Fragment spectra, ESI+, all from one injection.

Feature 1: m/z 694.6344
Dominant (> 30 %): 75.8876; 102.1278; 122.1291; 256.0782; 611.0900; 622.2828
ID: Tentative composition C43H84NO5+. Retention 8.3 min. Energy setting: 23.

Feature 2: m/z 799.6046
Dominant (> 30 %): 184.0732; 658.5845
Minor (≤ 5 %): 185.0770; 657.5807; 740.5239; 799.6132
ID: The ion is C45H85NO8P+. The selected precursor is its M+1 isotope peak. (p = 0.94) The spectrum may be mixed. Retention 8.3 min. Energy setting: 23.

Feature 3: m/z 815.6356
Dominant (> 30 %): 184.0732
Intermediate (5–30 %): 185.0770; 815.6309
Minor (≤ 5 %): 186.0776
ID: [M+H]+ of PC 38:2, C46H88NO8P. The selected precursor is its M+1 isotope peak. (p = 0.93). Retention 8.3 min. Energy setting: 23.

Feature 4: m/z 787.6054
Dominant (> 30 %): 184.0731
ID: The ion is C44H85NO8P+. The selected precursor is its M+1 isotope peak. (p = 0.98) The spectrum may be mixed. Retention 8.3 min. Energy setting: 23.

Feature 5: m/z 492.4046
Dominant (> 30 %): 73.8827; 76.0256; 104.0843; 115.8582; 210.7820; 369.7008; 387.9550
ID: Tentative composition C30H54NO4+. A better scan would help confirm this. Much of the strong signal is not assigned to this ion. Retention 8.2 min. Energy setting: 23.

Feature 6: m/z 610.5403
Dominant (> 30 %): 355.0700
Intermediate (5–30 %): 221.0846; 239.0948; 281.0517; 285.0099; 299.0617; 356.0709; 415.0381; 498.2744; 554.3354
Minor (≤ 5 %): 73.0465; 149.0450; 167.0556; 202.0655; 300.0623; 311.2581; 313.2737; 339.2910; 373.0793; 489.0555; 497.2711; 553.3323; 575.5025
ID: Reads as siloxane background ion. (p = 0.95). Retention 8.2 min. Energy setting: 23.

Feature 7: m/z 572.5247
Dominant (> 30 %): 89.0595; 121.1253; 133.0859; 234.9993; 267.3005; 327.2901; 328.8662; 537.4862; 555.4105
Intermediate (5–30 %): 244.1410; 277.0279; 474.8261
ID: Main product ions: 537.4862 C34H65O4+, 327.2901 C20H39O3+. Tentative composition C34H70NO5+. Retention 8.2 min. Energy setting: 23.

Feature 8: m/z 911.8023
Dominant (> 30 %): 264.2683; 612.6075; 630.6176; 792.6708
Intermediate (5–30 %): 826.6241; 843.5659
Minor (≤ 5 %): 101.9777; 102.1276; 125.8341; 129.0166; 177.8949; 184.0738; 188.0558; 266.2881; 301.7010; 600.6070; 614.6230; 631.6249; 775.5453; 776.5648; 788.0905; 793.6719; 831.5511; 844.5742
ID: Main product ions: 630.6176 C42H80NO2+, 600.6070 C41H78NO+, 264.2683 C18H34N+, 102.1276 C6H16N+. Tentative composition C54H107N2O8+. Retention 8.3 min. Energy setting: 23.

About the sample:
Sample origin: Homo sapiens
Acquired on: Thermo Orbitrap Exploris 240
Preparation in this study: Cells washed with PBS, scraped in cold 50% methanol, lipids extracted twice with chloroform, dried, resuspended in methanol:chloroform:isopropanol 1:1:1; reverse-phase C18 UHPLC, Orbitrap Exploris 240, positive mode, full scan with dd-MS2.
Sample metadata: material: cultured fibroblast cells; time: 24 hours post infection; strain: HFF-hTERT fibroblasts; treatment: HCMV infection (TB40/E-GFP)
Dataset: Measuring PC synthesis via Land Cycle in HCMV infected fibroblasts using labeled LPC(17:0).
